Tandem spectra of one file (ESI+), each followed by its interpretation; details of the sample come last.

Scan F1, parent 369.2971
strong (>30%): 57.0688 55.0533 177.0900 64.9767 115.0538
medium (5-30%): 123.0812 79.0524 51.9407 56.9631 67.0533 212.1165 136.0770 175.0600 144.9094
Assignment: Fragments with one fitting formula: 115.0538 C9H7+, 55.0533 C4H7+. No confident formula. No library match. RT = 904 s

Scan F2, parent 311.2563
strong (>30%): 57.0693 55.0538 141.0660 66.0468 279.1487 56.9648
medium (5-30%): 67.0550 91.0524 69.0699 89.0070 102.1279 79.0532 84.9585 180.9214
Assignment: Fragments with one fitting formula: 69.0699 C5H9+, 57.0693 C4H9+, 55.0538 C4H7+. No confident formula. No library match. RT = 848 s

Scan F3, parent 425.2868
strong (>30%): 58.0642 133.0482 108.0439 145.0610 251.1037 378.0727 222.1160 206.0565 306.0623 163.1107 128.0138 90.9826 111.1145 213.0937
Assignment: No confident formula. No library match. RT = 926 s

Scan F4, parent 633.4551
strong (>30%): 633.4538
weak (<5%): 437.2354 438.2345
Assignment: Best ion formula, uncertain: C32H66NaO10+. RT = 883 s.
Structure candidates for C32H66O10 [M+Na]+, most likely first: 0.22 CCCCCCCCCCCCCCOCCOCCOCCOCCOCCOCCOCCOCCOCCO; 0.78 other

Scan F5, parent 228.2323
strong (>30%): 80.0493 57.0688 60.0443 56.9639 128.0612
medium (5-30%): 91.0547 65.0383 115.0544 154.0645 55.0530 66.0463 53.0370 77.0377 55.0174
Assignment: The ion is C14H30NO+. This scan alone may not settle the call. RT = 796 s

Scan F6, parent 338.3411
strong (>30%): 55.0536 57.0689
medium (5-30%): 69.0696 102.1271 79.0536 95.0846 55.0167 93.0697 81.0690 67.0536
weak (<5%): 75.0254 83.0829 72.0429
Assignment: Assigned ions: 102.1271 C6H16N+, 69.0696 C5H9+, 57.0689 C4H9+, 55.0536 C4H7+. Likely formula C22H43NO ([M+H]+, ion C22H44NO+). Class: Fatty Acyls. RT = 1073 s

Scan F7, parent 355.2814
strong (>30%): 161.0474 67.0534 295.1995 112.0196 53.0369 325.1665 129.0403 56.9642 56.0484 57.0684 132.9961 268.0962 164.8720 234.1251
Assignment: Fragments with one fitting formula: 67.0534 C5H7+. No confident formula. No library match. RT = 845 s

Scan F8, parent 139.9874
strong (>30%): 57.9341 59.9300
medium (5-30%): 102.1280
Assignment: Likely inorganic or metal-containing ion. RT = 1017 s

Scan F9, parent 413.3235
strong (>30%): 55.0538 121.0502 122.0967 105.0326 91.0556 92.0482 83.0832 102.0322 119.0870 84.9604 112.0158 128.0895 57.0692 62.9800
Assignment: Fragments with one fitting formula: 122.0967 C8H12N+, 57.0692 C4H9+, 55.0538 C4H7+. No confident formula. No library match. RT = 903 s

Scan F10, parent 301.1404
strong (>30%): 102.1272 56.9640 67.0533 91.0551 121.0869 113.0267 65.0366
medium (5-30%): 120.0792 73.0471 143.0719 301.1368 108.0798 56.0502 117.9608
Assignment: Fragments with one fitting formula: 108.0798 C7H10N+, 102.1272 C6H16N+, 67.0533 C5H7+. No confident formula. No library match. RT = 1008 s

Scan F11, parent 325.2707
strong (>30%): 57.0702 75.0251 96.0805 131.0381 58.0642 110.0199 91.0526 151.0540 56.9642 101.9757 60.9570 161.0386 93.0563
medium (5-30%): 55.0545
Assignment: Fragments with one fitting formula: 96.0805 C6H10N+, 57.0702 C4H9+, 55.0545 C4H7+. No confident formula. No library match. RT = 907 s

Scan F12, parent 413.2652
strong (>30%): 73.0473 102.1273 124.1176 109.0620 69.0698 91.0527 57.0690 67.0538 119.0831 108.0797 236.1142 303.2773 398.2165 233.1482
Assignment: Best ion formula, uncertain: C24H38NaO4+. This scan alone may not settle the call. Some main peaks are unassigned, so the spectrum may be mixed. RT = 1080 s

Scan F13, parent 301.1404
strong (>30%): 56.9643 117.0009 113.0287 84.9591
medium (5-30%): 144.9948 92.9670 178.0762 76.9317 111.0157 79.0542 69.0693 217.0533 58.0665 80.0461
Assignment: Best ion formula, uncertain: C16H22NaO4+. This scan alone may not settle the call. Some main peaks are unassigned, so the spectrum may be mixed. RT = 852 s

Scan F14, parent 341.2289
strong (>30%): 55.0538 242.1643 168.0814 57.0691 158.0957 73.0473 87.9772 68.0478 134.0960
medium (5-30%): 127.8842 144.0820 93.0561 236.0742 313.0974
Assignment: Fragments with one fitting formula: 158.0957 C11H12N+, 57.0691 C4H9+, 55.0538 C4H7+. No confident formula. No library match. RT = 1089 s

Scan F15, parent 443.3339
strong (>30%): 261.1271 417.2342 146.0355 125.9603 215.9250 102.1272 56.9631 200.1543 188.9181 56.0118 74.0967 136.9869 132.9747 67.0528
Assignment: Fragments with one fitting formula: 102.1272 C6H16N+, 74.0967 C4H12N+. No confident formula. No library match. RT = 843 s

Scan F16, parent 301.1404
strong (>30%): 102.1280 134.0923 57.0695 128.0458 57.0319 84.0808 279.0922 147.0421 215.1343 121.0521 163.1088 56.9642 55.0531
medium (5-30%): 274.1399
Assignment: Fragments with one fitting formula: 102.1280 C6H16N+, 84.0808 C5H10N+, 57.0695 C4H9+. Possible markers: 84.0808 (lysine or pipecolate immonium). No confident formula. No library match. RT = 956 s

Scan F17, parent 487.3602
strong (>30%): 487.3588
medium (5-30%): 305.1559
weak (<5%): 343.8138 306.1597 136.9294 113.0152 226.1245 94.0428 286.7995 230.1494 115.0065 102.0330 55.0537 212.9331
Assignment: Fragments: 305.1559 C12H26NaO7+, 55.0537 C4H7+. Best ion formula, uncertain: C25H52NaO7+. Class: Organooxygen compounds. RT = 835 s.
Structure candidates for C25H52O7 [M+Na]+, most likely first: 0.10 CCCCCCCCCCCCCOCCOCCOCCOCCOCCOCCO; 0.90 other

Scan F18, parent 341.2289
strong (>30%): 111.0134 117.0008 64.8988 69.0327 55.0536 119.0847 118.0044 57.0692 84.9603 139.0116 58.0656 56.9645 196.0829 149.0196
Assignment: Fragments with one fitting formula: 119.0847 C9H11+, 57.0692 C4H9+, 55.0536 C4H7+. No confident formula. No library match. RT = 795 s

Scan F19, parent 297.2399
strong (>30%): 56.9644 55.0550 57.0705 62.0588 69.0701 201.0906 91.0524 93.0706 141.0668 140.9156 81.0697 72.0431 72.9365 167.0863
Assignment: Fragments with one fitting formula: 81.0697 C6H9+, 69.0701 C5H9+, 57.0705 C4H9+. No confident formula. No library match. RT = 803 s

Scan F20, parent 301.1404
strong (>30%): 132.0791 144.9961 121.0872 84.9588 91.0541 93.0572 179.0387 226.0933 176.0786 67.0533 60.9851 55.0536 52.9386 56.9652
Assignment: Fragments with one fitting formula: 91.0541 C7H7+, 55.0536 C4H7+. Possible markers: 91.0541 (benzyl or tropylium). No confident formula. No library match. RT = 932 s

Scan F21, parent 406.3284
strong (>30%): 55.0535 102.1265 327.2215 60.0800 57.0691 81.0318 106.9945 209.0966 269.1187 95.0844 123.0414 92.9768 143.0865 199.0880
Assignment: Fragments with one fitting formula: 60.0800 C3H10N+, 57.0691 C4H9+, 55.0535 C4H7+. No confident formula. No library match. RT = 974 s

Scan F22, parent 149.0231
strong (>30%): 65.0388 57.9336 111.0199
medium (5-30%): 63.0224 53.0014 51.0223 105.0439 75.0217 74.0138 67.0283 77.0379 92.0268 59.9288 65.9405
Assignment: Losses from the precursor: C2H2O3 to 75.0217, C3H2O3 to 63.0224. Peaks explained: 65.0388 C5H5+, 63.0224 C5H3+, 53.0014 C3HO+. Best ion formula, uncertain: C8H5O3+. RT = 987 s

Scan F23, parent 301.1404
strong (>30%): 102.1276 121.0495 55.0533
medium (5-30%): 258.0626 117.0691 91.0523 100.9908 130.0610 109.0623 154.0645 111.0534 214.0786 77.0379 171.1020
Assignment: Best ion formula, uncertain: C14H17N6O2+. This scan alone may not settle the call. RT = 1100 s

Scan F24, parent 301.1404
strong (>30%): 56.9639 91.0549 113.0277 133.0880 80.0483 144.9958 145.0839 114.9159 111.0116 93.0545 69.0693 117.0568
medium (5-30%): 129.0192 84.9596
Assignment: Fragments with one fitting formula: 93.0545 C3H9O3+, 69.0693 C5H9+. No confident formula. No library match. RT = 877 s

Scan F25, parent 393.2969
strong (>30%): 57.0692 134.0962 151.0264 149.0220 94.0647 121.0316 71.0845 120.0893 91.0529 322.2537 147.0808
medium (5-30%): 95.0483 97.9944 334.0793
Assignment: Best ion formula, uncertain: C22H42NaO4+. This spectrum alone may not be enough to confirm it. Some main peaks are unassigned, so the spectrum may be mixed. RT = 1077 s

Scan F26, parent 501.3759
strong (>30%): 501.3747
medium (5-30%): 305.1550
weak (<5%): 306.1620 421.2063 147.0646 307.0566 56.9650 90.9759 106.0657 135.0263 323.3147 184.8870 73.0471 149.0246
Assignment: Fragments: 305.1550 C12H26NaO7+, 147.0646 C6H11O4+. Best ion formula, uncertain: C26H54NaO7+. RT = 892 s.
Structure candidates for C26H54O7 [M+Na]+, most likely first: 0.30 3,6,9,12,15,18-Hexaoxadotriacontan-1-ol, CCCCCCCCCCCCCCOCCOCCOCCOCCOCCOCCO; 0.70 other

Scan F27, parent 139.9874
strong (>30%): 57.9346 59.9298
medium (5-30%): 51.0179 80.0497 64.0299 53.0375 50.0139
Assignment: Likely inorganic or metal-containing ion. RT = 1086 s

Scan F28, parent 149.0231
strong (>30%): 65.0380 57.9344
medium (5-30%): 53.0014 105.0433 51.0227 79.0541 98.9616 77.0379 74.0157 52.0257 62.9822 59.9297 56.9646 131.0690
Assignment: The ion is C8H5O3+. This scan alone may not settle the call. RT = 815 s

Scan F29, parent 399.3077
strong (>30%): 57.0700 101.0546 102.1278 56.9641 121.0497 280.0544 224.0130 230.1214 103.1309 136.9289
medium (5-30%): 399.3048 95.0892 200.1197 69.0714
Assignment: Fragments with one fitting formula: 102.1278 C6H16N+, 57.0700 C4H9+. No confident formula. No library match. RT = 842 s

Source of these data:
Listed for the study as a whole: bacterial community associated with wheatgrass, Agropyron cristatum
Acquired on: Agilent iFunnel 6550 Q-ToF LC/MS System
Study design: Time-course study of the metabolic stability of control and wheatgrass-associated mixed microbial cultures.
Sample: material: mixed microbial culture
Data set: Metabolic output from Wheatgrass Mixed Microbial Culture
Keywords: stability, MMC
